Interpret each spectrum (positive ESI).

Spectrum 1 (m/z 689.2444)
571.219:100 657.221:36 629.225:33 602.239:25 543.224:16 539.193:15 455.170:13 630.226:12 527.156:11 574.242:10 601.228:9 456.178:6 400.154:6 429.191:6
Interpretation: Neutral losses: CH4O to 657.221, C2H4O2 to 629.225. Ranked ion formulas (unconfirmed): C35H37N4O11+ (80% of fragment height). Retention 7.2 min.

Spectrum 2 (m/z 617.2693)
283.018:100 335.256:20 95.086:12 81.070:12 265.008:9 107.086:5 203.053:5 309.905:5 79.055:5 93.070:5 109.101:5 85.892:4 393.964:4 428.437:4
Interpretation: A weak lead: LPI 18:3, C27H47O12P, [M+Na]+. Confidence 0.65. Retention 7.2 min.
Fragment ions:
79.055 C6H7+
81.070 C6H9+
93.070 C7H9+
95.086 C7H11+
107.086 C8H11+
109.101 C8H13+
203.053 C6H12NaO6+
265.008 C6H11NaO8P+
283.018 C6H13NaO9P+
335.256 C19H36NaO3+

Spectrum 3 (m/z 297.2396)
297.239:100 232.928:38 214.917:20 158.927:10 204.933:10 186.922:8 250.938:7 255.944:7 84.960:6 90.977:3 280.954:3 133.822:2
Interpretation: Likely inorganic or metal-containing ion. Confidence 0.80. Retention 7.4 min.

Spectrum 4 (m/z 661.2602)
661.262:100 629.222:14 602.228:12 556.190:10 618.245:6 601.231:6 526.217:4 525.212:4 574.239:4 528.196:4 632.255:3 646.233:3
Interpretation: Tentative composition C36H38N4NaO7+. This ion alone may not settle the call. Retention 7.2 min.

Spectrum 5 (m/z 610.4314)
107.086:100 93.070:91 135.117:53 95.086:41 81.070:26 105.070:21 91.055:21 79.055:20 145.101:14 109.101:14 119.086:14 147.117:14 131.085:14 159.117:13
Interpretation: Likely formula C34H56O8 ([M+NH4]+, ion C34H60NO8+). Confidence 0.85. Retention 7.6 min.
Fragment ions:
79.055 C6H7+
81.070 C6H9+
91.055 C7H7+
93.070 C7H9+
95.086 C7H11+
105.070 C8H9+
107.086 C8H11+
109.101 C8H13+
119.086 C9H11+
131.085 C10H11+
135.117 C10H15+
145.101 C11H13+
147.117 C11H15+
159.117 C12H15+

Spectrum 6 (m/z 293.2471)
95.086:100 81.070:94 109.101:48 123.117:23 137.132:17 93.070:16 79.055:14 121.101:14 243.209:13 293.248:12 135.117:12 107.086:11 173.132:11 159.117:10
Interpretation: A weak lead: FA 18:3 methyl ester, C19H32O2, [M+H]+. Confidence 0.54. Retention 7.6 min.
Fragment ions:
79.055 C6H7+
81.070 C6H9+
93.070 C7H9+
95.086 C7H11+
107.086 C8H11+
109.101 C8H13+
121.101 C9H13+
123.117 C9H15+
135.117 C10H15+
137.132 C10H17+
159.117 C12H15+
293.248 C19H33O2+ (precursor)

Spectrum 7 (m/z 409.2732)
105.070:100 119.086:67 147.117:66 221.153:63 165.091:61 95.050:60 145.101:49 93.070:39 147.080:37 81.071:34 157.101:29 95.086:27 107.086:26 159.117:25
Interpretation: Likely formula C27H36O3 ([M+H]+, ion C27H37O3+). Confidence 0.81. Retention 7.1 min.
Candidates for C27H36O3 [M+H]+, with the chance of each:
Apo-10'-violaxanthal, CC(C=CC=O)=CC=CC=C(C)C=CC=C(C)C=CC12OC1(C)CC(O)CC2(C)C: 0.23
CC(C=CC=O)=CC=CC=C(C)C=CC=C(C)C1C=C2C(C)(C)CC(O)CC2(C)O1 (in silico): 0.05
CC(=O)CCCC(C)(C)C(=O)C=CC(C)=CC=CC(C)=CC=CC=C(C)C=CC=O: 0.03
something else: 0.69
Fragment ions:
81.071 C6H9+
93.070 C7H9+
95.050 C6H7O+
95.086 C7H11+
105.070 C8H9+
107.086 C8H11+
119.086 C9H11+
145.101 C11H13+
147.080 C10H11O+
147.117 C11H15+
157.101 C12H13+
159.117 C12H15+
165.091 C10H13O2+
221.153 C14H21O2+

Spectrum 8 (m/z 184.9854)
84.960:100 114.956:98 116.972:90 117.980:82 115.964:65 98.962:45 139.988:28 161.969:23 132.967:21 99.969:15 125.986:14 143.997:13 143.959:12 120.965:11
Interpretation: Likely inorganic or metal-containing ion. Confidence 0.80. Retention 7.2 min.

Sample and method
Source: Stachytarpheta cayennensis
Acquired on: Q Exactive
Method: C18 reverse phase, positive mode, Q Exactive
Material: plant
Extract: methanol-water (4:1)
Latitude and longitude as deposited: 21.59 N, 157.96 W
Title: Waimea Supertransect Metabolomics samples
